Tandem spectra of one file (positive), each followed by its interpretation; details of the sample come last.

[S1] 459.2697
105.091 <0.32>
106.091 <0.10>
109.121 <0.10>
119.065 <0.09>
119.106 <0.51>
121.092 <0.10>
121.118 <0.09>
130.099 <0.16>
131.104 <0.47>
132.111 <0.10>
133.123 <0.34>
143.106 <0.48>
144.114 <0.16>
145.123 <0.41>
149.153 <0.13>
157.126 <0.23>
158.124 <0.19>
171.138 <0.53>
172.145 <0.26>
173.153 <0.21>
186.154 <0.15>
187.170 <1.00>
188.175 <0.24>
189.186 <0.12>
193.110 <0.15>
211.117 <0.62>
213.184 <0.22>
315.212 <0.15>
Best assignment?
Low-mass fragments fit 133.123 C7H17O2+, 119.106 C6H15O2+, 105.091 C5H13O2+.

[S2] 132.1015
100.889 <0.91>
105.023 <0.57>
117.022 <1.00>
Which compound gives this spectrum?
Ion formula C6H14NO2+; adduct and structure open. Much of the strong signal is not assigned to this ion.

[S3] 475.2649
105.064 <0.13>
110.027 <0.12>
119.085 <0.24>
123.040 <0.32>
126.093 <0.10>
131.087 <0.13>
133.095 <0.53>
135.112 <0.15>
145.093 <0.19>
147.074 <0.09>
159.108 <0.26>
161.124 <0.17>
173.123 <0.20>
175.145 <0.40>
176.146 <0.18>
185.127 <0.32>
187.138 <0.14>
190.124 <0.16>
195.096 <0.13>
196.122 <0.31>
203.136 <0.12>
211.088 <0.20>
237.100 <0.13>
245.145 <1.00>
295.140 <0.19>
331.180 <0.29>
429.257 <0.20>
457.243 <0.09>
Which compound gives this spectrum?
Low-mass fragments fit 135.112 C5H15N2O2+, 119.085 C9H11+.

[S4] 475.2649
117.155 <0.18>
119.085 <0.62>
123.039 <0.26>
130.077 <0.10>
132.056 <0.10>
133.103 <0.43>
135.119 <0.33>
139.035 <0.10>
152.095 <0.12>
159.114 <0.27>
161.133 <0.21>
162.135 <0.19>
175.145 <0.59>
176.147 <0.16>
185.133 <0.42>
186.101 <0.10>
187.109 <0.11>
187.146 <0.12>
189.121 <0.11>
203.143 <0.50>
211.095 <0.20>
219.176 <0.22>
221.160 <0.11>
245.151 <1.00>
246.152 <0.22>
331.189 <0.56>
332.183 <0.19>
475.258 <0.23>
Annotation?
Low-mass fragments fit 161.133 C12H17+, 119.085 C9H11+.

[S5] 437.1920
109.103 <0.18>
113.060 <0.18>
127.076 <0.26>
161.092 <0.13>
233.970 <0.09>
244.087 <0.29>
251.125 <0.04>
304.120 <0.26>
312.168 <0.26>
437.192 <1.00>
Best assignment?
Tentative formulas, best first: C22H30KN4O3+ 0.67. The first would be C22H30N4O3 as [M+K]+. Assuming C22H30KN4O3+: fragments: 304.120 C17H19KN3+, 251.125 C10H20KN4O+, 161.092 C6H13N2O3+, 127.076 C7H11O2+, 113.060 C6H9O2+.

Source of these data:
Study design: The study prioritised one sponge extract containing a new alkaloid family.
Method: UPLC-QTOF MS/MS, Agilent 6545
Run type: standard
Study: Marine Specimens Lab
